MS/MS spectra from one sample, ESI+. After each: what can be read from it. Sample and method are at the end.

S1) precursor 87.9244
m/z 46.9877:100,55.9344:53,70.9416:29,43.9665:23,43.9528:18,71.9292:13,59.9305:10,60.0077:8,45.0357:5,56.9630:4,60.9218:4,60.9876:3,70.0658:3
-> Reads as inorganic or metal-containing ion.

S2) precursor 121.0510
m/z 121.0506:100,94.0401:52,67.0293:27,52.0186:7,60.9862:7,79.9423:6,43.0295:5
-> Mass differences fit HCN to 94.0401. Fragment formulas: 94.0401 C4H4N3+, 67.0293 C3H3N2+. [M+H]+ of C5H4N4, probably Purine, c1ncc2nc[nH]c2n1.
Ranked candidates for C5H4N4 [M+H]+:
Purine, c1ncc2nc[nH]c2n1 80%
4-aminopyrimidine-5-carbonitrile, N#Cc1cncnc1N 4%
1H-pyrrolo[2,3-d]imidazol-5-imine, N=C1C=c2[nH]cnc2=N1 3%
not listed 13%

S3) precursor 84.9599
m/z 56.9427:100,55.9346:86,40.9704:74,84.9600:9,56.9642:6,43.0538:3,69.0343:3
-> Reads as inorganic or metal-containing ion.

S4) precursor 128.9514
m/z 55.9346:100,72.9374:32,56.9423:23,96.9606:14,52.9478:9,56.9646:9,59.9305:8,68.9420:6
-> Reads as inorganic or metal-containing ion.

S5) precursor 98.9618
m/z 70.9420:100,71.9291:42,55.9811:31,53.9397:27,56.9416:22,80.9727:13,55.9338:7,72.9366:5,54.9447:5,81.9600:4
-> Reads as inorganic or metal-containing ion.

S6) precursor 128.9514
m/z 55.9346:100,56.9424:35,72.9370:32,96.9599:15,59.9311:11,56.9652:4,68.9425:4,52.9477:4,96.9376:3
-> Reads as inorganic or metal-containing ion.

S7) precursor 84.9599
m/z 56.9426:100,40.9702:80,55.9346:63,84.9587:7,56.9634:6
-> Reads as inorganic or metal-containing ion.

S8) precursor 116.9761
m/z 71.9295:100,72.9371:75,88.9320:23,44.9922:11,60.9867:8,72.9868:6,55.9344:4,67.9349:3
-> Reads as inorganic or metal-containing ion.

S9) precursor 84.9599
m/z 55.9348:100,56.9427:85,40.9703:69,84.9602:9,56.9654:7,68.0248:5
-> Reads as inorganic or metal-containing ion.

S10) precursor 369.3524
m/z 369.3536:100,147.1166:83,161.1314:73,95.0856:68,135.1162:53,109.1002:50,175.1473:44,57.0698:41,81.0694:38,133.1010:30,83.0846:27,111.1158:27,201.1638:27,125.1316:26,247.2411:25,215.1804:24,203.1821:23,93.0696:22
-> Low-mass fragments fit 147.1166 C11H15+, 135.1162 C10H15+, 133.1010 C10H13+, 95.0856 C7H11+, 93.0696 C7H9+, 81.0694 C6H9+, 57.0698 C4H9+.

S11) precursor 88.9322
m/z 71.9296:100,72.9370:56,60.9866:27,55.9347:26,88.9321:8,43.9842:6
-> Reads as inorganic or metal-containing ion.

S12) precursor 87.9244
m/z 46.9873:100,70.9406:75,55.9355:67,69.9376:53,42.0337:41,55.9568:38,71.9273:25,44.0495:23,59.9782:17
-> Reads as inorganic or metal-containing ion.

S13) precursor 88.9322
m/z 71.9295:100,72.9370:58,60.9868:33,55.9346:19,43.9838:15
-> Reads as inorganic or metal-containing ion.

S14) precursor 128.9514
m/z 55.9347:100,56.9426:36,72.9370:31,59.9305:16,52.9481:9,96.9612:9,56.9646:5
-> Reads as inorganic or metal-containing ion.

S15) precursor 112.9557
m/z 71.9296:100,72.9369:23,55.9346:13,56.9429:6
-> Reads as inorganic or metal-containing ion.

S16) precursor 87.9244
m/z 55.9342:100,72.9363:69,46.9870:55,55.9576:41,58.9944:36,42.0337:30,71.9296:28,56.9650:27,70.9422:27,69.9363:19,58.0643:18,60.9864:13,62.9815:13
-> Reads as inorganic or metal-containing ion.

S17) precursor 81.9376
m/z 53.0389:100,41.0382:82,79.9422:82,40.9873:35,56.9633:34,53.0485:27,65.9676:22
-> Not annotated.

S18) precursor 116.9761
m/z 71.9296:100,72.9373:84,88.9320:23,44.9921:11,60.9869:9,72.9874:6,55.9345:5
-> Reads as inorganic or metal-containing ion.

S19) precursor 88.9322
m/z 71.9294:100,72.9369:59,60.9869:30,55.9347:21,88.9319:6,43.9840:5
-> Reads as inorganic or metal-containing ion.

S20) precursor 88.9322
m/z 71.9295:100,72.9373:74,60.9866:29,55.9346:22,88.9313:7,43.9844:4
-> Reads as inorganic or metal-containing ion.

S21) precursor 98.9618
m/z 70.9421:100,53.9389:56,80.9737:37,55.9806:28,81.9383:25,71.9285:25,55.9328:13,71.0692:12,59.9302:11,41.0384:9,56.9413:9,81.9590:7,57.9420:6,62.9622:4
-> Reads as inorganic or metal-containing ion.

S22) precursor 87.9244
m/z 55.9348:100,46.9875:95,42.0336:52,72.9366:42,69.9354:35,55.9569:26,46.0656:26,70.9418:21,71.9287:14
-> Reads as inorganic or metal-containing ion.

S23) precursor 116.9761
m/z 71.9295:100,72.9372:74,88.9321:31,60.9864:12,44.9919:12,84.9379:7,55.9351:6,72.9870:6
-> Reads as inorganic or metal-containing ion.

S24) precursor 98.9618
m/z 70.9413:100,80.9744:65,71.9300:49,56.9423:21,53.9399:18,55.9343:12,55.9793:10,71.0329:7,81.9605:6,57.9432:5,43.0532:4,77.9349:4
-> Reads as inorganic or metal-containing ion.

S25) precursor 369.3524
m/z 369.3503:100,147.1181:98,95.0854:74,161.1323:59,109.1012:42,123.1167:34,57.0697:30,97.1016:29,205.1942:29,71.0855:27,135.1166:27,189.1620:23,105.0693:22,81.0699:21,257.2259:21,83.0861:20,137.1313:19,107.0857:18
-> Main product ions: 161.1323 C12H17+, 123.1167 C9H15+, 109.1012 C8H13+, 95.0854 C7H11+. Composition C27H45+; not identified further.

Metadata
Organism: Homo sapiens
Mass spectrometer: 6545 Q-TOF LC/MS
Dose: 25 uL injection
Project: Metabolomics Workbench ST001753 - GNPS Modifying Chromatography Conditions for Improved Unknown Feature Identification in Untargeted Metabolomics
Keywords: GNPS
